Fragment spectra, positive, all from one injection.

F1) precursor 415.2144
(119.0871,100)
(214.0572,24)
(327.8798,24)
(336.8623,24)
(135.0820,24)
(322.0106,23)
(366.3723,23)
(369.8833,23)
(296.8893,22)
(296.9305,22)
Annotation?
Tentative composition C22H32NaO6+. This scan alone may not settle the call. Some main peaks are unassigned, so the spectrum may be mixed. RT = 5.9 min

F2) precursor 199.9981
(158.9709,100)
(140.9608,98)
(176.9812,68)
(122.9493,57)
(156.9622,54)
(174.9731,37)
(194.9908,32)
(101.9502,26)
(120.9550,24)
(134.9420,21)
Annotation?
Likely inorganic or metal-containing ion. Confidence 0.80. RT = 5.0 min

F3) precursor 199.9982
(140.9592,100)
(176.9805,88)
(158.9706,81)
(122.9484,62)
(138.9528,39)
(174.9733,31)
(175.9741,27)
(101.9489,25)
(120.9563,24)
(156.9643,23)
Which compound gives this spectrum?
Likely inorganic or metal-containing ion. Confidence 0.80. RT = 5.7 min

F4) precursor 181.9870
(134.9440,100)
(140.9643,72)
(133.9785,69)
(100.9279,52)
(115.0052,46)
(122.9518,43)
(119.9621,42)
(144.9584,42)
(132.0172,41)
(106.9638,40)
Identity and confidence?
Likely inorganic or metal-containing ion. Confidence 0.65. RT = 5.1 min

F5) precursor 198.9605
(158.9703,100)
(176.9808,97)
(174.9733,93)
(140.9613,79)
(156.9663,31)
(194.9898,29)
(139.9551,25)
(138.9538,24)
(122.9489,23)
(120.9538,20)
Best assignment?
Likely inorganic or metal-containing ion. Confidence 0.80. RT = 5.4 min

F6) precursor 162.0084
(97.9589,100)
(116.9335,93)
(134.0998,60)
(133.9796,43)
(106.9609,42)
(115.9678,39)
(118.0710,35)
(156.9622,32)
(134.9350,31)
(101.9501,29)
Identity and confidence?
Likely inorganic or metal-containing ion. Confidence 0.65. RT = 5.7 min

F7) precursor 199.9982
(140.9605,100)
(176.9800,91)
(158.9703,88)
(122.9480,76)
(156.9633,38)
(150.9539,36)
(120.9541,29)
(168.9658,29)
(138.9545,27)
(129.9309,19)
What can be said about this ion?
Likely inorganic or metal-containing ion. Confidence 0.80. RT = 5.0 min

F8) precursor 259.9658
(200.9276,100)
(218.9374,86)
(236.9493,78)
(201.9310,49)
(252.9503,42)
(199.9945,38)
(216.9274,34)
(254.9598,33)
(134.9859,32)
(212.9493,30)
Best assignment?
Likely inorganic or metal-containing ion. Confidence 0.65. RT = 5.3 min

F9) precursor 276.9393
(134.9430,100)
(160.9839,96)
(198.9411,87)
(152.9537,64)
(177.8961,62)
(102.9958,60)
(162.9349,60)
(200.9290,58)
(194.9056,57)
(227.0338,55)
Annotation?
Likely inorganic or metal-containing ion. Confidence 0.65. RT = 5.0 min

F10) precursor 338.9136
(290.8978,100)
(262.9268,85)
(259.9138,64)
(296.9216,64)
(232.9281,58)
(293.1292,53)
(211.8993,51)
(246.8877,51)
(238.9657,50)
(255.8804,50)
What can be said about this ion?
Likely inorganic or metal-containing ion. Confidence 0.65. RT = 5.1 min

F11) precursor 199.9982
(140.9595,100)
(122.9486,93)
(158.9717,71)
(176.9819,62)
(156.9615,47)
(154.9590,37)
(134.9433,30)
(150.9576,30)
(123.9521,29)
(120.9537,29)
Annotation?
Likely inorganic or metal-containing ion. Confidence 0.80. RT = 5.9 min

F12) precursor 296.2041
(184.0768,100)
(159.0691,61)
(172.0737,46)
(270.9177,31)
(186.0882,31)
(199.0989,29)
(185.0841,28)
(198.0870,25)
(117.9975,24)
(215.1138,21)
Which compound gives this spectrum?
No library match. No formula scored well. RT = 5.8 min

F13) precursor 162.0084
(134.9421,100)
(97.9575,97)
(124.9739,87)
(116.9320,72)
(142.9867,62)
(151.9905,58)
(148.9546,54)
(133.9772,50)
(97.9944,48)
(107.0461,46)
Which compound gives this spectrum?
Likely inorganic or metal-containing ion. Confidence 0.65. RT = 5.0 min

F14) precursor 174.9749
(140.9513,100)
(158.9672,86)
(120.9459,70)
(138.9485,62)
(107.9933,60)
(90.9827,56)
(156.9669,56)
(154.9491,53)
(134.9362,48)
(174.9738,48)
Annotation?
Likely inorganic or metal-containing ion. Confidence 0.65. RT = 5.4 min

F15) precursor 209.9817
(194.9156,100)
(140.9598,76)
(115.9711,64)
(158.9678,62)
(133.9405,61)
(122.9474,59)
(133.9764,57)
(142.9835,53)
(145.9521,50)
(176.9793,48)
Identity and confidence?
Likely inorganic or metal-containing ion. Confidence 0.65. RT = 5.1 min

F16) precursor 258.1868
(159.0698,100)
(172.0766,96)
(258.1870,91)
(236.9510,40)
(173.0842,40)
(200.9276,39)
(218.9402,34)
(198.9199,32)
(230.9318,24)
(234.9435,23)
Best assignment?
Tentative composition C17H24NO+. Some main peaks are unassigned, so the spectrum may be mixed. RT = 5.4 min

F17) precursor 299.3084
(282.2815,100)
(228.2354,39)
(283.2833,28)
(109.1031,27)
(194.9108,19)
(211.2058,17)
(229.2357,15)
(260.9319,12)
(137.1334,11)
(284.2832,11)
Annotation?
Tentatively N-(4-aminobutyl)tetradecanamide, CCCCCCCCCCCCCC(=O)NCCCCN or a related isomer (C18H38N2O, [M+H]+). Some main peaks are unassigned, so the spectrum may be mixed. RT = 5.5 min

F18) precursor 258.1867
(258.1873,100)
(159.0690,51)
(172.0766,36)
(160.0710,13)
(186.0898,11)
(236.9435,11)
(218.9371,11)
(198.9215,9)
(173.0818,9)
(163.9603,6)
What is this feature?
C17H24NO+; most likely C17H23NO as [M+H]+. No structure assigned. RT = 5.4 min

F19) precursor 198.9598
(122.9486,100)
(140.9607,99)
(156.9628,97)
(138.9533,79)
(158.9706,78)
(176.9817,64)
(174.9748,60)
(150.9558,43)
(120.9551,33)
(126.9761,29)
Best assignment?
Likely inorganic or metal-containing ion. Confidence 0.80. RT = 5.8 min

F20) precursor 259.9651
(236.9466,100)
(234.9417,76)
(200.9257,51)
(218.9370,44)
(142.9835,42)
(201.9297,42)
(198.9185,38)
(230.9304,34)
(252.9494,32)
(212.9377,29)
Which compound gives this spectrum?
Likely inorganic or metal-containing ion. Confidence 0.65. RT = 5.3 min

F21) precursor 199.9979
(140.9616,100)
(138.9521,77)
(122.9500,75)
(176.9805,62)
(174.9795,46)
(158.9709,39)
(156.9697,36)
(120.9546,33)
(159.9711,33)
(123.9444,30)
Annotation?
Likely inorganic or metal-containing ion. Confidence 0.80. RT = 5.8 min

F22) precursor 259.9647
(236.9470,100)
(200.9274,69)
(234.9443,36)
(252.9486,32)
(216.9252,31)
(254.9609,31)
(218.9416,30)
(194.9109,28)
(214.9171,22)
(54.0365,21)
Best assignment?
Likely inorganic or metal-containing ion. Confidence 0.65. RT = 5.9 min

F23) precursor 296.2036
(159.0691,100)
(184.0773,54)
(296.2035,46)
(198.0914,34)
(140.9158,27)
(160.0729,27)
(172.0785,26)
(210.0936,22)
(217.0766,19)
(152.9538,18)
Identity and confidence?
Ion formula C20H26NO+; adduct and structure open. RT = 5.9 min

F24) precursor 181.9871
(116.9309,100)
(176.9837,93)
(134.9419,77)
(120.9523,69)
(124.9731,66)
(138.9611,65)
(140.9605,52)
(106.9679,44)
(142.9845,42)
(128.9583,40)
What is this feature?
Likely inorganic or metal-containing ion. Confidence 0.65. RT = 5.1 min

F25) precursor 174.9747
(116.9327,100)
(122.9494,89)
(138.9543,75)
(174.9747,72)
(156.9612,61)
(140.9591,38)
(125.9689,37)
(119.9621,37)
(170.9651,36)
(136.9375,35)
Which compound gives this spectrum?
Likely inorganic or metal-containing ion. Confidence 0.65. RT = 5.3 min

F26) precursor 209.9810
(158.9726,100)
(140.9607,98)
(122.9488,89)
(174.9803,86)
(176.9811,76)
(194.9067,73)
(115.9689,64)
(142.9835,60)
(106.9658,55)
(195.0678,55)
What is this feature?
Likely inorganic or metal-containing ion. Confidence 0.65. RT = 5.3 min

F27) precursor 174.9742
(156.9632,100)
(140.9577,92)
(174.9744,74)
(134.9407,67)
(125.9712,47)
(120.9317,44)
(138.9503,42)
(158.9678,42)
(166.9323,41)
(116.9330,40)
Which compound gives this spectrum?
Likely inorganic or metal-containing ion. Confidence 0.65. RT = 5.4 min

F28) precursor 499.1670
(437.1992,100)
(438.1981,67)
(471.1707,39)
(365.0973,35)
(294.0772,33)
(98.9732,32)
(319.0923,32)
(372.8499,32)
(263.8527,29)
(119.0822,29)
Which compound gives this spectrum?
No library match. No formula scored well. Losses from the precursor: CO to 471.1707. RT = 5.7 min

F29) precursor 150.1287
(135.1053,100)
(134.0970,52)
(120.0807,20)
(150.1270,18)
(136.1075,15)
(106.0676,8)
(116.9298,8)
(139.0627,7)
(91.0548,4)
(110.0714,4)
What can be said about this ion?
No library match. Formula candidates: C10H16N+ (score 0.58, explains 40%). The first would be C10H15N as [M+H]+. Under C10H16N+: fragment formulas: 134.0970 C9H12N+, 120.0807 C8H10N+, 91.0548 C7H7+. RT = 5.6 min

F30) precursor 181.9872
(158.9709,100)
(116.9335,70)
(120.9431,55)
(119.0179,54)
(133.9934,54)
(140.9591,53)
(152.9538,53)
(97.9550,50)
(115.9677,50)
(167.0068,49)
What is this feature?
Likely inorganic or metal-containing ion. Confidence 0.65. RT = 5.7 min

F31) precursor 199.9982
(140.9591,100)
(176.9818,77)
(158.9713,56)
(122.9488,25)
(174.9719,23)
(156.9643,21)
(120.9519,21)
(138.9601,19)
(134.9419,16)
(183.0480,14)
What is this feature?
Likely inorganic or metal-containing ion. Confidence 0.80. RT = 5.9 min

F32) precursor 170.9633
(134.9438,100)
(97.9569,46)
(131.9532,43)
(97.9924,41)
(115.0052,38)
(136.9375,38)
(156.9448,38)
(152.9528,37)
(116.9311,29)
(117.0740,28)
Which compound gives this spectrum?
Likely inorganic or metal-containing ion. Confidence 0.65. RT = 5.4 min

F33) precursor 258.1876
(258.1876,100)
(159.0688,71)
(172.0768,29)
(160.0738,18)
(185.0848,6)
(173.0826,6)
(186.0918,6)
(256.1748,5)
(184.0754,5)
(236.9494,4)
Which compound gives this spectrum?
C17H24NO+; most likely C17H23NO as [M+H]+. No structure assigned. This scan alone may not settle the call. Confidence 0.86. RT = 5.5 min.
Possible structures for C17H23NO [M+H]+ (probability): 0.24 2-n-octyl-4-hydroxyquinoline, CCCCCCCCc1cc(=O)c2ccccc2[nH]1; 0.14 2-(4-methylheptyl)-1H-quinolin-4-one, CCCC(C)CCCc1cc(=O)c2ccccc2[nH]1; 0.10 2-(5-methylheptyl)-1H-quinolin-4-one, CCC(C)CCCCc1cc(=O)c2ccccc2[nH]1; 0.04 2-(6-methylheptyl)-1H-quinolin-4-one, CC(C)CCCCCc1cc(=O)c2ccccc2[nH]1; 0.48 something else
Assigned peaks: 159.0688 = C10H9NO+•; 172.0768 = C11H10NO+ (C6H14 lost); 186.0918 = C12H12NO+ (C5H12 lost); 258.1876 = C17H24NO+ (precursor)

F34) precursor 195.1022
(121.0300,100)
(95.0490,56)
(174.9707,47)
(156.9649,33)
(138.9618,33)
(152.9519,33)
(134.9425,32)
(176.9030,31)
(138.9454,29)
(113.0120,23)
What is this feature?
Tentative composition C11H15O3+. This scan alone may not settle the call. Some main peaks are unassigned, so the spectrum may be mixed. RT = 5.6 min

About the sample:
Organism or sample type: Homo sapiens
MS platform: maXis
Preparation in this study: Mucus samples analysed by UPLC-MS/MS on a maXis QTOF instrument.
Run details: material: sinus mucus
Project: CF sinusitis samples
